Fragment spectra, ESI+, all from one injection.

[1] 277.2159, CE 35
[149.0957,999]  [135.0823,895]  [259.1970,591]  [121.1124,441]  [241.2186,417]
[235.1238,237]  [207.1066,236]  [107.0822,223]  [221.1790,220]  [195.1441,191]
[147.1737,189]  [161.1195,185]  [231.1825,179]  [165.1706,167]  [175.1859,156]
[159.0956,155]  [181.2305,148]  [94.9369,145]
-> Tentative composition C18H29O2+. The call may need more than this one scan. Much of the strong signal is not assigned to this ion. Elutes at 42.0 min.

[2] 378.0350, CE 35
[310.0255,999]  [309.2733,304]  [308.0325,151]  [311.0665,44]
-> Reads as inorganic or metal-containing ion. A better scan would help confirm this. Elutes at 42.2 min.

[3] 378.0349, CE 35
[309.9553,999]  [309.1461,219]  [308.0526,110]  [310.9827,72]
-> Reads as inorganic or metal-containing ion. A better scan would help confirm this. Elutes at 42.2 min.

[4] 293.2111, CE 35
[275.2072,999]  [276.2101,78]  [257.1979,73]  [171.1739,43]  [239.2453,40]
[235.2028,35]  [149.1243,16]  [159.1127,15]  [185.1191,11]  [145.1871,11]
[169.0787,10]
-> The ion is C18H29O3+. A better scan would help confirm this. Much of the strong signal is not assigned to this ion. Elutes at 42.3 min.

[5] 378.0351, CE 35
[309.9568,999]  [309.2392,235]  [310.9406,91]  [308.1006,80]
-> Reads as inorganic or metal-containing ion. Elutes at 42.2 min.

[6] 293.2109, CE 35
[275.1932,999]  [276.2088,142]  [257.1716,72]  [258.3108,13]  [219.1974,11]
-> The ion is C18H29O3+. A better scan would help confirm this. Much of the strong signal is not assigned to this ion. Elutes at 41.9 min.

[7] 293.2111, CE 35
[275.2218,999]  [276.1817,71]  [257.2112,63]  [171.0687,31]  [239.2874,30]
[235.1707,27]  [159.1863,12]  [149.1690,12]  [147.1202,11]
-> The ion is C18H29O3+. A better scan would help confirm this. Much of the strong signal is not assigned to this ion. Elutes at 42.4 min.

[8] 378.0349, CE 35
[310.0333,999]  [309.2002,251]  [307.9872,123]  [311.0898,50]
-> Reads as inorganic or metal-containing ion. A better scan would help confirm this. Elutes at 42.4 min.

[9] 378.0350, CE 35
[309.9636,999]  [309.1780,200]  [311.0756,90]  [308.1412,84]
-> Reads as inorganic or metal-containing ion. A better scan would help confirm this. Elutes at 42.0 min.

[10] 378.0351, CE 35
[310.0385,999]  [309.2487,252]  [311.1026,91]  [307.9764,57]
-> Reads as inorganic or metal-containing ion. A better scan would help confirm this. Elutes at 42.3 min.

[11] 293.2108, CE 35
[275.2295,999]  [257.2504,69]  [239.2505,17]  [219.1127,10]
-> The ion is C18H29O3+. A better scan would help confirm this. Much of the strong signal is not assigned to this ion. Elutes at 42.0 min.

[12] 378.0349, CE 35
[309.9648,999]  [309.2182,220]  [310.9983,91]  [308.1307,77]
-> Reads as inorganic or metal-containing ion. A better scan would help confirm this. Elutes at 42.1 min.

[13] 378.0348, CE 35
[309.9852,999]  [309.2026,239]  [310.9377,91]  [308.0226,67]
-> Reads as inorganic or metal-containing ion. Elutes at 41.9 min.

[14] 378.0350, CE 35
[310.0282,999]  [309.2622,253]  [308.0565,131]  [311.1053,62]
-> Reads as inorganic or metal-containing ion. A better scan would help confirm this. Elutes at 42.2 min.

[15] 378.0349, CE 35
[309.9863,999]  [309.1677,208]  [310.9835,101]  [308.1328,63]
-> Reads as inorganic or metal-containing ion. Elutes at 42.0 min.

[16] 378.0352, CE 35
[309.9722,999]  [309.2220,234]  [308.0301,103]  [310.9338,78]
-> Reads as inorganic or metal-containing ion. A better scan would help confirm this. Elutes at 42.3 min.

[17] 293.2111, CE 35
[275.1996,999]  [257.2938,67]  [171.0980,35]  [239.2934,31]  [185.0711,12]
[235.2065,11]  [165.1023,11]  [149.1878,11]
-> The ion is C18H29O3+. A better scan would help confirm this. Elutes at 42.2 min.
Assigned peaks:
  275.1996: C18H27O2+ loss of H2O

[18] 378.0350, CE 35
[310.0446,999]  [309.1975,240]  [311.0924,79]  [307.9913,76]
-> Reads as inorganic or metal-containing ion. A better scan would help confirm this. Elutes at 42.4 min.

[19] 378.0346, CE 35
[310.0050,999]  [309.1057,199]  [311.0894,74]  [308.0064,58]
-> Reads as inorganic or metal-containing ion. A better scan would help confirm this. Elutes at 42.0 min.

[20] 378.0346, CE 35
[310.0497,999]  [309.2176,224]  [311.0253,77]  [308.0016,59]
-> Reads as inorganic or metal-containing ion. A better scan would help confirm this. Elutes at 42.0 min.

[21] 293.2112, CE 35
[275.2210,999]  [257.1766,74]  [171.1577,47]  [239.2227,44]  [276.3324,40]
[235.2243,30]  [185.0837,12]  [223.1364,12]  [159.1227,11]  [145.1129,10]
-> The ion is C18H29O3+. A better scan would help confirm this. Much of the strong signal is not assigned to this ion. Elutes at 42.3 min.

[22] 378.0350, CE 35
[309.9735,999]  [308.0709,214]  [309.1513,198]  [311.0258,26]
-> Reads as inorganic or metal-containing ion. Elutes at 42.1 min.

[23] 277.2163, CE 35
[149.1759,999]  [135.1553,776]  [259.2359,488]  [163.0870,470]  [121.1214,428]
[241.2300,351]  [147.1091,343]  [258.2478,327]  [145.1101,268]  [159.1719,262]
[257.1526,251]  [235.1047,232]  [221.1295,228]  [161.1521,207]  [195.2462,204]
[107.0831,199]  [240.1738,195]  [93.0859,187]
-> Tentative composition C18H29O2+. The call may need more than this one scan. Much of the strong signal is not assigned to this ion. Elutes at 42.3 min.

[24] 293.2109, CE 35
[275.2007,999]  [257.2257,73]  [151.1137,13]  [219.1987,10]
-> Tentative composition C18H29O3+. Elutes at 42.0 min.
Assigned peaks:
  275.2007: C18H27O2+ loss of H2O

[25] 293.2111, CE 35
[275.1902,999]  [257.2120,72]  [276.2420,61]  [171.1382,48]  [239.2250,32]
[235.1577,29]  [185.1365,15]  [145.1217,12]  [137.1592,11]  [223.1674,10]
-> The ion is C18H29O3+. A better scan would help confirm this. Much of the strong signal is not assigned to this ion. Elutes at 42.3 min.

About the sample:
Listed for the study as a whole: Jatropha curcas, blank sample
Mass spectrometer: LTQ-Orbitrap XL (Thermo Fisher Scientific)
This injection: organism: Jatropha curcas; dev stage: stage 2; tissue: fruit; isolate: KDRI2022_SE15_JC0002
Study: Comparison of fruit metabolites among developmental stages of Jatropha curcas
